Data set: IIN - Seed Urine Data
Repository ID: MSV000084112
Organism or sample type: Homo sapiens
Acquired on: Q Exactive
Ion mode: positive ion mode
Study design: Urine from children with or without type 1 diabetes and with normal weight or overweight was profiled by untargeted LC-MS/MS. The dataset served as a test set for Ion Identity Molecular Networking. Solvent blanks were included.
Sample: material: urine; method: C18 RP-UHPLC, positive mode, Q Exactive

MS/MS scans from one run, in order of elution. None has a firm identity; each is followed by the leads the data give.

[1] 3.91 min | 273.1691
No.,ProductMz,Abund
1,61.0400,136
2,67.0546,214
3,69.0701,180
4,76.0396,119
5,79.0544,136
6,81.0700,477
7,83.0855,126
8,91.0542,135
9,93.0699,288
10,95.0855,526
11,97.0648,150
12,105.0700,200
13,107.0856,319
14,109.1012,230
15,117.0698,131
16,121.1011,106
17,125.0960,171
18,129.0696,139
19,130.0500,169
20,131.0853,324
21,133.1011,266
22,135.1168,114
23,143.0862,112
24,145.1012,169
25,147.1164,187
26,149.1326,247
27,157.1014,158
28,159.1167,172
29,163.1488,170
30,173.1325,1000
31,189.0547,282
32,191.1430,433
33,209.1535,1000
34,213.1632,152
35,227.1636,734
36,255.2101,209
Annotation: Likely formula C14H24O5 ([M+H]+, ion C14H25O5+). (p = 0.84).
Candidates for C14H24O5 [M+H]+, with the chance of each: 2-oxotetradecanedioic acid, O=C(O)CCCCCCCCCCCC(=O)C(=O)O, p=13% | none of these, p=87%
Fragment ions: 227.1636 C13H23O3+ (loss of CH2O2) | 209.1535 C13H21O2+ (loss of CH2O2 + H2O) | 191.1430 C13H19O+ (loss of CH6O4) | 173.1325 C13H17+ | 163.1488 C12H19+ | 159.1167 C12H15+ | 157.1014 C12H13+ | 149.1326 C11H17+ | 147.1164 C11H15+ | 145.1012 C11H13+ | 143.0862 C11H11+ | 135.1168 C10H15+ | 133.1011 C10H13+ | 131.0853 C10H11+ | 129.0696 C10H9+ | 125.0960 C8H13O+ | 121.1011 C9H13+ | 117.0698 C9H9+ | 109.1012 C8H13+ | 107.0856 C8H11+ | 105.0700 C8H9+ | 97.0648 C6H9O+ | 95.0855 C7H11+ | 93.0699 C7H9+ | 91.0542 C7H7+ | 83.0855 C6H11+ | 81.0700 C6H9+ | 79.0544 C6H7+ | 69.0701 C5H9+ | 67.0546 C5H7+

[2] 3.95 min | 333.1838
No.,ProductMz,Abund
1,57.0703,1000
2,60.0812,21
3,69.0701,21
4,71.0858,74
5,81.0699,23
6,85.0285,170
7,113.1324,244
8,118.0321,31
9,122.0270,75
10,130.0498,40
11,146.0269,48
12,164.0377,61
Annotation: Small ions: 113.1324 C8H17+, 85.0285 C4H5O2+, 71.0858 C5H11+, 57.0703 C4H9+. Possible markers: 85.0285 (the acylcarnitine marker). Ranked ion formulas (unconfirmed): C15H29N2O4S+ 0.43.

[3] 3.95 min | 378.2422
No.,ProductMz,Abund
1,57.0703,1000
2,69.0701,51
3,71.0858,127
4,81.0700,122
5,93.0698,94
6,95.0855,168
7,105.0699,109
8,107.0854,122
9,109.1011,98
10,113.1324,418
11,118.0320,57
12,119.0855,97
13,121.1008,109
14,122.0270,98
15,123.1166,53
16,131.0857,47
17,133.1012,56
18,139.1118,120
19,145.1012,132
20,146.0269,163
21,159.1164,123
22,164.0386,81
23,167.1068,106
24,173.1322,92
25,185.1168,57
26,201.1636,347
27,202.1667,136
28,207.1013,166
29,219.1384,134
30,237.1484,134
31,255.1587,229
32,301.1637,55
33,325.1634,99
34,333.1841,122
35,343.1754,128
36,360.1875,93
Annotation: Mass differences fit C2H7N to 333.1841. Small ions: 173.1322 C13H17+, 159.1164 C12H15+, 145.1012 C11H13+, 139.1118 C9H15O+, 133.1012 C10H13+, 123.1166 C9H15+, 121.1008 C9H13+, 119.0855 C9H11+, 113.1324 C8H17+, 109.1011 C8H13+, 107.0854 C8H11+, 105.0699 C8H9+, 95.0855 C7H11+, 93.0698 C7H9+, 81.0700 C6H9+, 71.0858 C5H11+, 69.0701 C5H9+, 57.0703 C4H9+. Ranked ion formulas (unconfirmed): C17H36N3O4S+ 0.22.

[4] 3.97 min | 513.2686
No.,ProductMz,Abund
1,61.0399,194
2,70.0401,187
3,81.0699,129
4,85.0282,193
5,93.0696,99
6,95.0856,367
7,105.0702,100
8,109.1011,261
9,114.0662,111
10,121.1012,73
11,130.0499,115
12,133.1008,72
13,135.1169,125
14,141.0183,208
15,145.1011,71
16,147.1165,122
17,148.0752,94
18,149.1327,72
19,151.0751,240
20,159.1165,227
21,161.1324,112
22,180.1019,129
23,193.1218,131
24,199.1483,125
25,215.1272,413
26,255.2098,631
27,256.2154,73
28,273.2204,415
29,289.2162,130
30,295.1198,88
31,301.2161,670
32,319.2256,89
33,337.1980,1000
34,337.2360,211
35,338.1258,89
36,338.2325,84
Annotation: Best ion formula, uncertain: C26H41O10+. (p = 0.64).
Fragment ions: 337.2360 C20H33O4+ | 319.2256 C20H31O3+ | 301.2161 C20H29O2+ | 289.2162 C19H29O2+ | 273.2204 C19H29O+ | 255.2098 C19H27+ | 215.1272 C11H19O4+ | 199.1483 C15H19+ | 193.1218 C12H17O2+ | 161.1324 C12H17+ | 159.1165 C12H15+ | 151.0751 C9H11O2+ | 149.1327 C11H17+ | 147.1165 C11H15+ | 145.1011 C11H13+ | 141.0183 C6H5O4+ | 135.1169 C10H15+ | 133.1008 C10H13+ | 121.1012 C9H13+ | 109.1011 C8H13+ | 105.0702 C8H9+ | 95.0856 C7H11+ | 93.0696 C7H9+ | 85.0282 C4H5O2+ | 81.0699 C6H9+

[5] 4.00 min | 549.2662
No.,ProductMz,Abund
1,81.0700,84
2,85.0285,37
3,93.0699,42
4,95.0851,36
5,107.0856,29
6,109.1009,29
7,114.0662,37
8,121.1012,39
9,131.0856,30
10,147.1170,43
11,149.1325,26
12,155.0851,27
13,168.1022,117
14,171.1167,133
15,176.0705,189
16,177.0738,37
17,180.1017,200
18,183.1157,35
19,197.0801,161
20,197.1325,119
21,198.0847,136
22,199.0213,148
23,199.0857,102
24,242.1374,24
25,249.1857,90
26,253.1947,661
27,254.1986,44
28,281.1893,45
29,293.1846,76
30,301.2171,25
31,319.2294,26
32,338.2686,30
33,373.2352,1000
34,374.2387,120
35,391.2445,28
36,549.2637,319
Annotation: Mass differences fit C6H8O6 to 373.2352. Small ions: 171.1167 C13H15+, 81.0700 C6H9+.

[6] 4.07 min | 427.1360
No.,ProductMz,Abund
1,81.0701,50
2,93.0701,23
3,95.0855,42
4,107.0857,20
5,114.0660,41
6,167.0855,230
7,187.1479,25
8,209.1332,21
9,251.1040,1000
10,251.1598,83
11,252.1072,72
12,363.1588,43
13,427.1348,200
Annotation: Likely formula C18H28O9 ([M+K]+, ion C18H28KO9+). Another ion of the same compound would help confirm this. (p = 0.88).
Fragment ions: 427.1348 C18H28KO9+ (precursor) | 251.1040 C12H20KO3+ | 167.0855 C13H11+ | 95.0855 C7H11+ | 81.0701 C6H9+

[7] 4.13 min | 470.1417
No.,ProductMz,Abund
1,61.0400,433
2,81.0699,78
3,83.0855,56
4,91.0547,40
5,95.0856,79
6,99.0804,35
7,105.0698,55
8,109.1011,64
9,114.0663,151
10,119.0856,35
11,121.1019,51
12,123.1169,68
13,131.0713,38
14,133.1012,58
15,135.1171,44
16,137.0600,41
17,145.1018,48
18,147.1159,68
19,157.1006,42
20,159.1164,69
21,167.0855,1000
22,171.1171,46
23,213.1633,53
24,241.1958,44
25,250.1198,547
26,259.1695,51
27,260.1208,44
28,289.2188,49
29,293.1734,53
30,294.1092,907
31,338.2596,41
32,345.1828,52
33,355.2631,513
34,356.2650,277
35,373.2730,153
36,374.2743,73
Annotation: Mass differences fit C6H8O6 to 294.1092. Small ions: 159.1164 C12H15+, 133.1012 C10H13+, 123.1169 C9H15+, 121.1019 C9H13+, 114.0663 C4H8N3O+, 109.1011 C8H13+, 105.0698 C8H9+, 95.0856 C7H11+, 83.0855 C6H11+, 81.0699 C6H9+.

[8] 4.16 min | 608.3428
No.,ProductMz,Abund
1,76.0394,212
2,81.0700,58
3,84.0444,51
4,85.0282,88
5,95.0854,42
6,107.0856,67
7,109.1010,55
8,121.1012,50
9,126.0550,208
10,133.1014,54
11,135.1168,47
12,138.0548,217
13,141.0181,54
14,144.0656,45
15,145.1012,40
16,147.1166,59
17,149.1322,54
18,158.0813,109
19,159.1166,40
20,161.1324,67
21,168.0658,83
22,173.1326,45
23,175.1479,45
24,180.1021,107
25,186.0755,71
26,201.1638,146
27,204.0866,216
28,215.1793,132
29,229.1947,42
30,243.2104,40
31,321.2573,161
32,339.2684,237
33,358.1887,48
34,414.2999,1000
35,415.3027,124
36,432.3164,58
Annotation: Best ion formula, uncertain: C32H50NO10+. (p = 0.78).
Fragment ions: 414.2999 C26H40NO3+ | 339.2684 C24H35O+ | 321.2573 C24H33+ | 243.2104 C18H27+ | 229.1947 C17H25+ | 215.1793 C16H23+ | 204.0866 C8H14NO5+ | 201.1638 C15H21+ | 186.0755 C8H12NO4+ | 180.1021 C10H14NO2+ | 175.1479 C13H19+ | 173.1326 C13H17+ | 168.0658 C8H10NO3+ | 161.1324 C12H17+ | 158.0813 C7H12NO3+ | 149.1322 C11H17+ | 147.1166 C11H15+ | 145.1012 C11H13+ | 144.0656 C6H10NO3+ | 141.0181 C6H5O4+ | 138.0548 C7H8NO2+ | 135.1168 C10H15+ | 133.1014 C10H13+ | 126.0550 C6H8NO2+ | 121.1012 C9H13+ | 109.1010 C8H13+ | 107.0856 C8H11+ | 95.0854 C7H11+ | 85.0282 C4H5O2+ | 84.0444 C4H6NO+ | 81.0700 C6H9+ | 76.0394 C2H6NO2+

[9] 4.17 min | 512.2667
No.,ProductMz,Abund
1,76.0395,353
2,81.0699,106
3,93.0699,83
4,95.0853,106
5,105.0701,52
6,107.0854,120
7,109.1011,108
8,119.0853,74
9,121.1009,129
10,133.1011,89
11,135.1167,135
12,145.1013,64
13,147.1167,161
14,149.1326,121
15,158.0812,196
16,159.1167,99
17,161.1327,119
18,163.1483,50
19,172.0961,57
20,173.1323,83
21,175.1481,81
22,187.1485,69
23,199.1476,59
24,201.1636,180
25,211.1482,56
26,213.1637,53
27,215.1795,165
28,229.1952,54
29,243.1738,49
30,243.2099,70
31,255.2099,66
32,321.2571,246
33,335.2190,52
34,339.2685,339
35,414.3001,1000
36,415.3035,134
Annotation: Likely formula C26H41NO7S ([M+H]+, ion C26H42NO7S+). (p = 0.76).
Fragment ions: 414.3001 C26H40NO3+ (loss of H2O4S) | 339.2685 C24H35O+ | 321.2571 C24H33+ | 255.2099 C19H27+ | 243.2099 C18H27+ | 243.1738 C17H23O+ | 229.1952 C17H25+ | 215.1795 C16H23+ | 213.1637 C16H21+ | 211.1482 C16H19+ | 201.1636 C15H21+ | 199.1476 C15H19+ | 187.1485 C14H19+ | 175.1481 C13H19+ | 173.1323 C13H17+ | 172.0961 C8H14NO3+ | 163.1483 C12H19+ | 161.1327 C12H17+ | 159.1167 C12H15+ | 158.0812 C7H12NO3+ | 149.1326 C11H17+ | 147.1167 C11H15+ | 145.1013 C11H13+ | 135.1167 C10H15+ | 133.1011 C10H13+ | 121.1009 C9H13+ | 119.0853 C9H11+ | 109.1011 C8H13+ | 107.0854 C8H11+ | 105.0701 C8H9+ | 95.0853 C7H11+ | 93.0699 C7H9+ | 81.0699 C6H9+ | 76.0395 C2H6NO2+

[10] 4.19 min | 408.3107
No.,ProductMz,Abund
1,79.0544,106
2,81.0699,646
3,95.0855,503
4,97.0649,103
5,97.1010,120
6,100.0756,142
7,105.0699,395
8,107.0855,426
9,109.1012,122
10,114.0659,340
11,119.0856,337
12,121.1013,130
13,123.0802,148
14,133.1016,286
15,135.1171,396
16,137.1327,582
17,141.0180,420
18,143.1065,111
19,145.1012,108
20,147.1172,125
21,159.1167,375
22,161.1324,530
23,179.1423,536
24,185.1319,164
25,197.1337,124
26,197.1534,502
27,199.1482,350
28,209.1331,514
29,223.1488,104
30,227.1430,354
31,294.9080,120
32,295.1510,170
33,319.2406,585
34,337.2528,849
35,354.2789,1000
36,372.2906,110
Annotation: Likely formula C24H41NO4 ([M+H]+, ion C24H42NO4+). Likely class: Steroids and steroid derivatives. (p = 0.82).
Candidates for C24H41NO4 [M+H]+, with the chance of each: CC(CCC(N)=O)C1CCC2C3C(O)CC4CC(O)CCC4(C)C3CC(O)C12C, p=13% | none of these, p=87%
Fragment ions: 372.2906 C24H38NO2+ (loss of 2 H2O) | 354.2789 C24H36NO+ (loss of 3 H2O) | 337.2528 C24H33O+ (loss of H9NO3) | 319.2406 C24H31+ (loss of H11NO4) | 223.1488 C17H19+ | 209.1331 C16H17+ | 199.1482 C15H19+ | 197.1534 C12H21O2+ | 185.1319 C14H17+ | 179.1423 C12H19O+ | 161.1324 C12H17+ | 159.1167 C12H15+ | 147.1172 C11H15+ | 145.1012 C11H13+ | 143.1065 C8H15O2+ | 141.0180 C6H5O4+ | 137.1327 C10H17+ | 135.1171 C10H15+ | 133.1016 C10H13+ | 123.0802 C8H11O+ | 121.1013 C9H13+ | 119.0856 C9H11+ | 109.1012 C8H13+ | 107.0855 C8H11+ | 105.0699 C8H9+ | 100.0756 C5H10NO+ | 97.1010 C7H13+ | 97.0649 C6H9O+ | 95.0855 C7H11+ | 81.0699 C6H9+ | 79.0544 C6H7+

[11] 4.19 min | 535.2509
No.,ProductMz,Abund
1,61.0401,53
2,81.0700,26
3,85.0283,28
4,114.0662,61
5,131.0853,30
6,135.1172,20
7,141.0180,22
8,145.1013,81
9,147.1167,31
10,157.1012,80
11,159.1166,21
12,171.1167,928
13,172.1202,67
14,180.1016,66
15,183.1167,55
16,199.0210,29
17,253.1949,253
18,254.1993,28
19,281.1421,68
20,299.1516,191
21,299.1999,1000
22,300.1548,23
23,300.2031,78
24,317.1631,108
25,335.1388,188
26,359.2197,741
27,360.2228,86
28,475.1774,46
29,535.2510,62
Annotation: Likely formula C26H40O10 ([M+Na]+, ion C26H40NaO10+). A better scan would help confirm this. (p = 0.79).
Fragment ions: 535.2510 C26H40NaO10+ (precursor) | 359.2197 C20H32NaO4+ | 299.1999 C20H27O2+ | 253.1949 C19H25+ | 183.1167 C14H15+ | 171.1167 C13H15+ | 157.1012 C12H13+ | 145.1013 C11H13+

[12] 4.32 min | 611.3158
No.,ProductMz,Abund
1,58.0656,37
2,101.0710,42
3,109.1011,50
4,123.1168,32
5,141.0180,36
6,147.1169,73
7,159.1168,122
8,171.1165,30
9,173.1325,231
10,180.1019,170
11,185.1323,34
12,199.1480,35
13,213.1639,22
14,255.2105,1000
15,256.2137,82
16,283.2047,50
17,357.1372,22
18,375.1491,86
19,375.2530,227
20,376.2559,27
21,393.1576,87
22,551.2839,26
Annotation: Small ions: 173.1325 C13H17+, 159.1168 C12H15+, 147.1169 C11H15+.

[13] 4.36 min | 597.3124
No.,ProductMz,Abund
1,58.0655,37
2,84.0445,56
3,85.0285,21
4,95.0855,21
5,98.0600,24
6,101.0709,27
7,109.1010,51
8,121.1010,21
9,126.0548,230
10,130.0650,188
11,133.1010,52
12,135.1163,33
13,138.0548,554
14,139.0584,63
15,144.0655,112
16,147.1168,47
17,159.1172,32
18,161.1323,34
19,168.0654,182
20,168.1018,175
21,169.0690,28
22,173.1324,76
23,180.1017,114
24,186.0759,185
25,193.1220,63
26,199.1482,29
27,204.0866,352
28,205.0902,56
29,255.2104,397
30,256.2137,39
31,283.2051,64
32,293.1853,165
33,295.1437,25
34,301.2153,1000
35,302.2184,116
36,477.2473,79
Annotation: Small ions: 173.1324 C13H17+, 168.0654 C8H10NO3+, 144.0655 C6H10NO3+, 138.0548 C7H8NO2+, 133.1010 C10H13+, 130.0650 C9H8N+, 126.0548 C6H8NO2+, 109.1010 C8H13+, 84.0445 C4H6NO+. Possible markers: 130.0650 (indole methylene). Ranked ion formulas (unconfirmed): C28H45N4O10+ 0.10.

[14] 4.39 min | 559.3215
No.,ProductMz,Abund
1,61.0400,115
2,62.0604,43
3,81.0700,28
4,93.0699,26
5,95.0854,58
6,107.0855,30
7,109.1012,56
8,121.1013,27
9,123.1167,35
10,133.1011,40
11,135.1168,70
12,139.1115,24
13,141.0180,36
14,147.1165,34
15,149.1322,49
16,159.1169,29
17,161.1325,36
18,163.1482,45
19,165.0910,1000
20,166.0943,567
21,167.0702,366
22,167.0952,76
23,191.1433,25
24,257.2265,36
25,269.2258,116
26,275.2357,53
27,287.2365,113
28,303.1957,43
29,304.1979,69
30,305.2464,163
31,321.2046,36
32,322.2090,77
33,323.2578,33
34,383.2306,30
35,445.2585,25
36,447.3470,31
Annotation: Small ions: 135.1168 C10H15+, 109.1012 C8H13+, 95.0854 C7H11+. Ranked ion formulas (unconfirmed): C27H47N2O10+ 0.43.

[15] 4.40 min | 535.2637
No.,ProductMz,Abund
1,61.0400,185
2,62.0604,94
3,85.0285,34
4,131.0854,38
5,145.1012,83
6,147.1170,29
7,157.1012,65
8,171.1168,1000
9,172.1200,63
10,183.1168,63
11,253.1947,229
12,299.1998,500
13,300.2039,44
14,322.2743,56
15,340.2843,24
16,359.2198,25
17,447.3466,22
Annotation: Small ions: 171.1168 C13H15+, 157.1012 C12H13+, 145.1012 C11H13+, 62.0604 C2H8NO+. Ranked ion formulas (unconfirmed): C27H39N2O9+ 0.21.

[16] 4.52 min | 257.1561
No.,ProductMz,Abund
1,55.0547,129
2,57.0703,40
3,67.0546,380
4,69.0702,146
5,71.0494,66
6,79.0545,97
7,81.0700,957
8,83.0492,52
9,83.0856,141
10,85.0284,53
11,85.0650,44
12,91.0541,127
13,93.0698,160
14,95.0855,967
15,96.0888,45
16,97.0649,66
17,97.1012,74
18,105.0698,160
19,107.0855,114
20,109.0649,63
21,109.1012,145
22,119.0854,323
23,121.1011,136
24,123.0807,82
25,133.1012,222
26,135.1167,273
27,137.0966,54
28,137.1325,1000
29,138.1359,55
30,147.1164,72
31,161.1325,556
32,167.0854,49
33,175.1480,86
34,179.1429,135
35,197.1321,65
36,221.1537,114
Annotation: Best ion formula, uncertain: C14H25O2S+. (p = 0.70).
Fragment ions: 221.1537 C14H21O2+ (loss of H4S) | 179.1429 C12H19O+ (loss of C2H6OS) | 175.1480 C13H19+ (loss of CH6O2S) | 161.1325 C12H17+ (loss of C2H8O2S) | 147.1164 C11H15+ | 137.1325 C10H17+ | 137.0966 C9H13O+ | 135.1167 C10H15+ | 133.1012 C10H13+ | 123.0807 C8H11O+ | 121.1011 C9H13+ | 119.0854 C9H11+ | 109.1012 C8H13+ | 109.0649 C7H9O+ | 107.0855 C8H11+ | 105.0698 C8H9+ | 97.1012 C7H13+ | 97.0649 C6H9O+ | 95.0855 C7H11+ | 93.0698 C7H9+ | 91.0541 C7H7+ | 85.0650 C5H9O+ | 85.0284 C4H5O2+ | 83.0856 C6H11+ | 83.0492 C5H7O+ | 81.0700 C6H9+ | 79.0545 C6H7+ | 71.0494 C4H7O+ | 69.0702 C5H9+ | 67.0546 C5H7+ | 57.0703 C4H9+ | 55.0547 C4H7+
